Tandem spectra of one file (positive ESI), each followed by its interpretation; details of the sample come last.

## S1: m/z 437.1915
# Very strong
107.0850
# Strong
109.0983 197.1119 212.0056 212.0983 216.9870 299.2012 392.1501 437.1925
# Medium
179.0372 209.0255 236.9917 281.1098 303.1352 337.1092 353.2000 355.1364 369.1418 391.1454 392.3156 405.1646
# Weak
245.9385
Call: Best ion formula, uncertain: C24H30NaO6+. This ion alone may not settle the call. Much of the strong signal is not assigned to this ion. Retention 346 s.

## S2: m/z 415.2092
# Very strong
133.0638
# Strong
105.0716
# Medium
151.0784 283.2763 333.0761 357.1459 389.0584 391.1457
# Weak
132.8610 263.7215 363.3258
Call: Best ion formula, uncertain: C24H31O6+. This scan alone may not settle the call. Retention 347 s.
Annotated peaks: 105.0716 = C8H9+ | 133.0638 = C9H9O+

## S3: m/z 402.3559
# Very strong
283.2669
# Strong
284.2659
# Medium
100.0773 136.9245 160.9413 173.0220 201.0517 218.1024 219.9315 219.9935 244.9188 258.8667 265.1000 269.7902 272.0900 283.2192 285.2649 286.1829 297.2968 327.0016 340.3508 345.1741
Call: Best ion formula, uncertain: C23H48NO4+. This scan alone may not settle the call. Much of the strong signal is not assigned to this ion. Retention 352 s.

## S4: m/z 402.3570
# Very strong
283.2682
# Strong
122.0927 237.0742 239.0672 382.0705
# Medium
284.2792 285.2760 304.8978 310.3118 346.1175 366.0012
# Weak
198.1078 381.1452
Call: Best ion formula, uncertain: C23H48NO4+. This scan alone may not settle the call. Much of the strong signal is not assigned to this ion. Retention 354 s.

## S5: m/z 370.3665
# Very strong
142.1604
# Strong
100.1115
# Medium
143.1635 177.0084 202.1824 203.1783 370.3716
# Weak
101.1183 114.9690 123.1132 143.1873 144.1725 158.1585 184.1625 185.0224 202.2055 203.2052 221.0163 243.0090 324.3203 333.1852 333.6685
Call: Best ion formula, uncertain: C23H48NO2+. Retention 366 s.
Annotated peaks: 100.1115 = C6H14N+ | 142.1604 = C9H20N+ | 202.1824 = C11H24NO2+ | 203.1783 = C15H23+ | 370.3716 = C23H48NO2+ (precursor)

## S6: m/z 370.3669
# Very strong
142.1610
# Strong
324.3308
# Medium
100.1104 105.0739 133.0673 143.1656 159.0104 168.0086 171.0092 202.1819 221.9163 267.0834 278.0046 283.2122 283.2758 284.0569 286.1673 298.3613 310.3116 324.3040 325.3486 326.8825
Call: Best ion formula, uncertain: C23H48NO2+. Retention 368 s.

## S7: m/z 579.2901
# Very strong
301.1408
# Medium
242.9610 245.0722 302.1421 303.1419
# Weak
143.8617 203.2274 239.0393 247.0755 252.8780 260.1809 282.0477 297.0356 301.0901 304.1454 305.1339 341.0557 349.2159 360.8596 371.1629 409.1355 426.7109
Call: Best ion formula, uncertain: C32H44NaO8+. This scan alone may not settle the call. Retention 376 s.
Annotated peaks: 371.1629 = C23H24NaO3+

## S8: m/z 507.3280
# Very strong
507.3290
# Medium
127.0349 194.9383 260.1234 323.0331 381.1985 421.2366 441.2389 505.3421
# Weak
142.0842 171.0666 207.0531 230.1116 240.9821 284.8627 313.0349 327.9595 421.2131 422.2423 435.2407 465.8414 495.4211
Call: Best ion formula, uncertain: C29H47O7+. This scan alone may not settle the call. Retention 379 s.

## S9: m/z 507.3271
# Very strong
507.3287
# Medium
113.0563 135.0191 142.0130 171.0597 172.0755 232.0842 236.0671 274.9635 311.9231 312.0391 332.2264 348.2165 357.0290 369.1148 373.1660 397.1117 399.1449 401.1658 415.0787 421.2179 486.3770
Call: Best ion formula, uncertain: C29H47O7+. This scan alone may not settle the call. Much of the strong signal is not assigned to this ion. Retention 382 s.

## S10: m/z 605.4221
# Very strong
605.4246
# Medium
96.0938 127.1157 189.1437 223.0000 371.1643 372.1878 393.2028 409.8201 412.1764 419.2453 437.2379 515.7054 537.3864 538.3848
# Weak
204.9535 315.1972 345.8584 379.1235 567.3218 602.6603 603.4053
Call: Best ion formula, uncertain: C30H62NaO10+. This ion alone may not settle the call. Retention 382 s.

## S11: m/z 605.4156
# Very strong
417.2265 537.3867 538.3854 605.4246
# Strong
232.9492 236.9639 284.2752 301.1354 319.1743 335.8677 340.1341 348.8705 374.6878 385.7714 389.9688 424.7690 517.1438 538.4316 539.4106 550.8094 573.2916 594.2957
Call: Best ion formula, uncertain: C30H62NaO10+. This ion alone may not settle the call. Much of the strong signal is not assigned to this ion. Retention 384 s.

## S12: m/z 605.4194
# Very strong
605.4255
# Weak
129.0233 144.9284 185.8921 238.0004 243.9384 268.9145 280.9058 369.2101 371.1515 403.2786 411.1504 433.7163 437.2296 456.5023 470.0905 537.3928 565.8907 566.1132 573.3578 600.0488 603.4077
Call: Best ion formula, uncertain: C30H62NaO10+. This ion alone may not settle the call. Retention 386 s.

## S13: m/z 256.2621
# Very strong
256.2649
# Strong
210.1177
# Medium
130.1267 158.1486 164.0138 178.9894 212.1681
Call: Best ion formula, uncertain: C16H34NO+. This scan alone may not settle the call. Much of the strong signal is not assigned to this ion. Retention 419 s.

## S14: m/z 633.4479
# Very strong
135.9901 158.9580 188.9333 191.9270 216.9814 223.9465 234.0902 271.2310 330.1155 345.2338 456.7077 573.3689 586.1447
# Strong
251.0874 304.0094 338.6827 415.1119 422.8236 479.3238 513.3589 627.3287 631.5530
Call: Best ion formula, uncertain: C34H66O8P+. Much of the strong signal is not assigned to this ion. Retention 419 s.

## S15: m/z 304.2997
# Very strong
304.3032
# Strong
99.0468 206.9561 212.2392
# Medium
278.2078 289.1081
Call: Best ion formula, uncertain: C21H38N+. Much of the strong signal is not assigned to this ion. Retention 423 s.

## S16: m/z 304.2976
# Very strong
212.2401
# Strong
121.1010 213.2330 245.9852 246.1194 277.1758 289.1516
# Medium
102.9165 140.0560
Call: Tentatively Benzododecinium, CCCCCCCCCCCC[N+](C)(C)Cc1ccccc1 or a related isomer (C21H38N, [M]+). Much of the strong signal is not assigned to this ion. Retention 437 s.

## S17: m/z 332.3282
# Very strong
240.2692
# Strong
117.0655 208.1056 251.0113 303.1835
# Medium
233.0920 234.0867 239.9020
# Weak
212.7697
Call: Tentatively Benzyl-dimethyl-tetradecylammonium, CCCCCCCCCCCCCC[N+](C)(C)Cc1ccccc1 or a related isomer (C23H42N, [M]+). Much of the strong signal is not assigned to this ion. Retention 462 s.

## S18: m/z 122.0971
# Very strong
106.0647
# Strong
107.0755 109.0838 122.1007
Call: Tentatively N,N-Dimethylaniline, CN(C)c1ccccc1 or a related isomer (C8H11N, [M+H]+). This scan alone may not settle the call. Retention 463 s.
Annotated peaks: 106.0647 = C7H8N+
Ranked candidates for C8H11N [M+H]+: N,N-Dimethylaniline, CN(C)c1ccccc1: 0.46 | 5-Ethyl-2-methylpyridine, CCc1ccc(C)nc1: 0.05 | 2,4,6-Trimethylpyridine, Cc1cc(C)nc(C)c1: 0.04 | not listed: 0.45

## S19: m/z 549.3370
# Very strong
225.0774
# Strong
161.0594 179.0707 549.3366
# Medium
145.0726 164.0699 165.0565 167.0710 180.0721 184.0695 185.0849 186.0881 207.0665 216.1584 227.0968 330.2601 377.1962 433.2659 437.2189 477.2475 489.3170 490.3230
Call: Mass differences fit C2H4O2 to 489.3170. Retention 465 s.

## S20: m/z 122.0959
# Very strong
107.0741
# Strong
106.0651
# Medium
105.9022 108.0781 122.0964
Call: [M+H]+ of C8H11N; best candidate, uncertain: N,N-Dimethylaniline, CN(C)c1ccccc1. Class: Pyridines and derivatives. Retention 470 s.
Annotated peaks: 106.0651 = C7H8N+ | 122.0964 = C8H12N+ (precursor)
Ranked candidates for C8H11N [M+H]+: N,N-Dimethylaniline, CN(C)c1ccccc1: 0.57 | 2,4,6-Trimethylpyridine, Cc1cc(C)nc(C)c1: 0.05 | not listed: 0.38

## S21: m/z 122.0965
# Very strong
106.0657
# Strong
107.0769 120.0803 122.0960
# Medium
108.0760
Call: [M+H]+ of C8H11N; best candidate, uncertain: N,N-Dimethylaniline, CN(C)c1ccccc1. Retention 471 s.

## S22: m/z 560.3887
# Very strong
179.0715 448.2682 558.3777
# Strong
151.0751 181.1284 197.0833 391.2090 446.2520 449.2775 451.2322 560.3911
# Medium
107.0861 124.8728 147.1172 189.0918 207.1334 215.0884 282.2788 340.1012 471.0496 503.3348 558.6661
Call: Best ion formula, uncertain: C31H55NNaO6+. This scan alone may not settle the call. Retention 474 s.
Annotated peaks: 107.0861 = C8H11+ | 147.1172 = C11H15+ | 179.0715 = C10H11O3+ | 189.0918 = C12H13O2+ | 197.0833 = C10H13O4+ | 282.2788 = C18H36NO+ | 391.2090 = C20H32NaO6+ | 446.2520 = C23H37NNaO6+ | 448.2682 = C23H39NNaO6+ | 503.3348 = C28H48NaO6+ | 560.3911 = C31H55NNaO6+ (precursor)

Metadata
Instrument: maXis
Run type: standard
Method: Bruker maXis qTOF, positive ESI, C18 reversed phase LC-MS/MS
Material: natural product library compound MLS000728624
Title: NIH Natural Products Library
